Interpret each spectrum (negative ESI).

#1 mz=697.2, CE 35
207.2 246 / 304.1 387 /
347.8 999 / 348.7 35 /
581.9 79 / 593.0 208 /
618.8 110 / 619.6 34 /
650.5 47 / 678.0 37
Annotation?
Ion formula probably C32H37N6O8S2-. This ion alone may not settle the call. Eluted at 601 s.

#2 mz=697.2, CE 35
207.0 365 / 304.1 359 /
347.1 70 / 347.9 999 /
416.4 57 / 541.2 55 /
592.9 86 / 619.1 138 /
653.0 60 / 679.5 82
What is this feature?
Ion formula probably C32H37N6O8S2-. This ion alone may not settle the call. Eluted at 603 s.

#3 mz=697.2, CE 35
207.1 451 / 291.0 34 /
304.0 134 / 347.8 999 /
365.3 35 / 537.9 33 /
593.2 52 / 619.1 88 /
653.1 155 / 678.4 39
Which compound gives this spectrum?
Ion formula probably C32H37N6O8S2-. This ion alone may not settle the call. Eluted at 604 s.

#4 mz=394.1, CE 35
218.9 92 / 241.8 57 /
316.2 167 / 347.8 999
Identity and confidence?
Ion formula probably C17H20N3O6S-. This ion alone may not settle the call. Eluted at 605 s.

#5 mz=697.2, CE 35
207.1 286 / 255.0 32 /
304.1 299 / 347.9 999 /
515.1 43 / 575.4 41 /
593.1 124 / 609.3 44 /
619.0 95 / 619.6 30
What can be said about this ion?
Ion formula probably C32H37N6O8S2-. This ion alone may not settle the call. Eluted at 606 s.

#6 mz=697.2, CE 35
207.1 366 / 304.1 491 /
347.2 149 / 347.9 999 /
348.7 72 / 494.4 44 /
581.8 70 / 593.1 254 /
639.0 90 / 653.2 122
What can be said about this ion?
Ion formula probably C32H37N6O8S2-. This ion alone may not settle the call. Eluted at 608 s.

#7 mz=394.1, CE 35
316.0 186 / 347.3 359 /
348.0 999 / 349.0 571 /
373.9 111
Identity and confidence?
Ion formula probably C17H20N3O6S-. This ion alone may not settle the call. Eluted at 608 s.

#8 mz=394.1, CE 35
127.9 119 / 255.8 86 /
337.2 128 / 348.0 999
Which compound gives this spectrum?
Ion formula probably C17H20N3O6S-. This ion alone may not settle the call. Eluted at 610 s.

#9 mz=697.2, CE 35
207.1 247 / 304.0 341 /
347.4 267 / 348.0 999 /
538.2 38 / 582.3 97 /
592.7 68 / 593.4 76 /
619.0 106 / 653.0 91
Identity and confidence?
[2M-H]- of C16H19N3O4S; a weak lead is Ampicillin, CC1(C)SC2C(NC(=O)C(N)c3ccccc3)C(=O)N2C1C(=O)O or something close to it. This ion alone may not settle the call. Eluted at 610 s.

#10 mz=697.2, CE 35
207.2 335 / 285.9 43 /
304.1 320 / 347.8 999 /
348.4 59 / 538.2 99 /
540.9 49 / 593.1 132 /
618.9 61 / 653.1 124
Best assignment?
Ion formula probably C32H37N6O8S2-. This ion alone may not settle the call. Eluted at 611 s.

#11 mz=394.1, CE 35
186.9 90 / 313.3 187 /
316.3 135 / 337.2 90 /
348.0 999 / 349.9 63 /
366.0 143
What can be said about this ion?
Ion formula probably C17H20N3O6S-. This ion alone may not settle the call. Eluted at 612 s.

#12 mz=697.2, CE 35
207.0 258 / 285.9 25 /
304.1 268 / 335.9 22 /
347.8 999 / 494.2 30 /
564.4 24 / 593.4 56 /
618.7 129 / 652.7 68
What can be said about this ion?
Ion formula probably C32H37N6O8S2-. This ion alone may not settle the call. Eluted at 613 s.

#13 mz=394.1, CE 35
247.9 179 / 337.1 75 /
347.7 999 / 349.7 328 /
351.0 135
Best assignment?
Ion formula probably C17H20N3O6S-. This ion alone may not settle the call. Eluted at 614 s.

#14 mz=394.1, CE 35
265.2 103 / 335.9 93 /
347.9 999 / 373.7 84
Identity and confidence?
Ion formula probably C17H20N3O6S-. This ion alone may not settle the call. Eluted at 615 s.

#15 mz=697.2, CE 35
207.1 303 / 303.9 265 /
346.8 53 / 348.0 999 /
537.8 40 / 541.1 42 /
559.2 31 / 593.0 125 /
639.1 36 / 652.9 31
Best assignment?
[2M-H]- of C16H19N3O4S; a weak lead is Ampicillin, CC1(C)SC2C(NC(=O)C(N)c3ccccc3)C(=O)N2C1C(=O)O or something close to it. This ion alone may not settle the call. Eluted at 615 s.

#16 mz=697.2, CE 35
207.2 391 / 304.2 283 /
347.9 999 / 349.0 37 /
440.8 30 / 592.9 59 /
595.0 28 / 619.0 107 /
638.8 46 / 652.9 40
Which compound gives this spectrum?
Ion formula probably C32H37N6O8S2-. This ion alone may not settle the call. Eluted at 617 s.

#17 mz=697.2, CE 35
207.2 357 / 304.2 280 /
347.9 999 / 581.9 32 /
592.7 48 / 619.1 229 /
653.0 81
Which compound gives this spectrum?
Ion formula probably C32H37N6O8S2-. This ion alone may not settle the call. Eluted at 619 s.

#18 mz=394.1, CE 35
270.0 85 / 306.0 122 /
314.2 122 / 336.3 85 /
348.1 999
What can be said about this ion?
Ion formula probably C17H20N3O6S-. This ion alone may not settle the call. Eluted at 619 s.

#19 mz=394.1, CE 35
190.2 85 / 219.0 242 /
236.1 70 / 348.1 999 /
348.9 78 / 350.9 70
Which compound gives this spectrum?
Ion formula probably C17H20N3O6S-. This ion alone may not settle the call. Eluted at 621 s.

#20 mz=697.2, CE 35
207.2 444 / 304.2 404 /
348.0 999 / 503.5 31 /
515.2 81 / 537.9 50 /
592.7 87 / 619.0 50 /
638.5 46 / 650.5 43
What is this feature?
[2M-H]- of C16H19N3O4S; a weak lead is Ampicillin, CC1(C)SC2C(NC(=O)C(N)c3ccccc3)C(=O)N2C1C(=O)O or something close to it. This ion alone may not settle the call. Eluted at 622 s.

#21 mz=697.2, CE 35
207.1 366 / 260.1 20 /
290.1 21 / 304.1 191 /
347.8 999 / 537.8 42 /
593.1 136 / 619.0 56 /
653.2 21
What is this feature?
Ion formula probably C32H37N6O8S2-. This ion alone may not settle the call. Eluted at 624 s.

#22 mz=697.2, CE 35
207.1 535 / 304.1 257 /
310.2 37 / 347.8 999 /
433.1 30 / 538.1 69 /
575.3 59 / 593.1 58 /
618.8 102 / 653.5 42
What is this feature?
Ion formula probably C32H37N6O8S2-. This ion alone may not settle the call. Eluted at 626 s.

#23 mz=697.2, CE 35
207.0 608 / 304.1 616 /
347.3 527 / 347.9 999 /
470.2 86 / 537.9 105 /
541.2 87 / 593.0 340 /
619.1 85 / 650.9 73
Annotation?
[2M-H]- of C16H19N3O4S; a weak lead is Ampicillin, CC1(C)SC2C(NC(=O)C(N)c3ccccc3)C(=O)N2C1C(=O)O or something close to it. This ion alone may not settle the call. Eluted at 628 s.

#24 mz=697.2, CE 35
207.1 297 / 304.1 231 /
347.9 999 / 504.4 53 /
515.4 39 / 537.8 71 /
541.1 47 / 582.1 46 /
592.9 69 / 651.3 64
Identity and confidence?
Ion formula probably C32H37N6O8S2-. This ion alone may not settle the call. Eluted at 629 s.

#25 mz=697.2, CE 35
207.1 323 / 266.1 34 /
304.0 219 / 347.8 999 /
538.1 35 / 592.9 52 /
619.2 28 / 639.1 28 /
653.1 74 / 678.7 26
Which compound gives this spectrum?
Ion formula probably C32H37N6O8S2-. This ion alone may not settle the call. Eluted at 631 s.

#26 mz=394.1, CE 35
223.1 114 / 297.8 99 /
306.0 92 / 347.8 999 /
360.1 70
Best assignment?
Ion formula probably C17H20N3O6S-. This ion alone may not settle the call. Eluted at 633 s.

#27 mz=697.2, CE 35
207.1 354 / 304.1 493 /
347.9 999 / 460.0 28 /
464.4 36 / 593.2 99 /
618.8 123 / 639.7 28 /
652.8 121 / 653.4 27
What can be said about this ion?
Ion formula probably C32H37N6O8S2-. This ion alone may not settle the call. Eluted at 633 s.

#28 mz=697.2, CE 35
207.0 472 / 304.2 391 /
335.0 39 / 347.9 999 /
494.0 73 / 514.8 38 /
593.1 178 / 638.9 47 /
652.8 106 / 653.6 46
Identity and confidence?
Ion formula probably C32H37N6O8S2-. This ion alone may not settle the call. Eluted at 635 s.

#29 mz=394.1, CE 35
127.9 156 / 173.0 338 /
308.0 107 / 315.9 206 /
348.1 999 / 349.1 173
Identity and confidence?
Ion formula probably C17H20N3O6S-. This ion alone may not settle the call. Eluted at 635 s.

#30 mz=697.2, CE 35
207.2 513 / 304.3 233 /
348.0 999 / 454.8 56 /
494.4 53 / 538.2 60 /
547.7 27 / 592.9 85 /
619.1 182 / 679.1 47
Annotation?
[2M-H]- of C16H19N3O4S; a weak lead is Ampicillin, CC1(C)SC2C(NC(=O)C(N)c3ccccc3)C(=O)N2C1C(=O)O or something close to it. This ion alone may not settle the call. Eluted at 637 s.

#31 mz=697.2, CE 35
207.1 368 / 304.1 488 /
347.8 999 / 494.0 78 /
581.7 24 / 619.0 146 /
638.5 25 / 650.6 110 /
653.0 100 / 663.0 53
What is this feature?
Ion formula probably C32H37N6O8S2-. This ion alone may not settle the call. Eluted at 638 s.

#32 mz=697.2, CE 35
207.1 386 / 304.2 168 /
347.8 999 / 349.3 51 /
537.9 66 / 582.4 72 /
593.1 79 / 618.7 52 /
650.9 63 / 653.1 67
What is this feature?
Ion formula probably C32H37N6O8S2-. This ion alone may not settle the call. Eluted at 640 s.

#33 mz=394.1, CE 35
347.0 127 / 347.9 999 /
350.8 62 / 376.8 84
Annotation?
Ion formula probably C17H20N3O6S-. This ion alone may not settle the call. Eluted at 640 s.

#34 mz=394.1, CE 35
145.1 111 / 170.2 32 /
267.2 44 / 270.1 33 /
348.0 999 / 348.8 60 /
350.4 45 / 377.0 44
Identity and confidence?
Ion formula probably C17H20N3O6S-. This ion alone may not settle the call. Eluted at 642 s.

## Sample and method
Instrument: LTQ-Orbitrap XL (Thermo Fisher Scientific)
Sample metadata: a blank or control run
Project: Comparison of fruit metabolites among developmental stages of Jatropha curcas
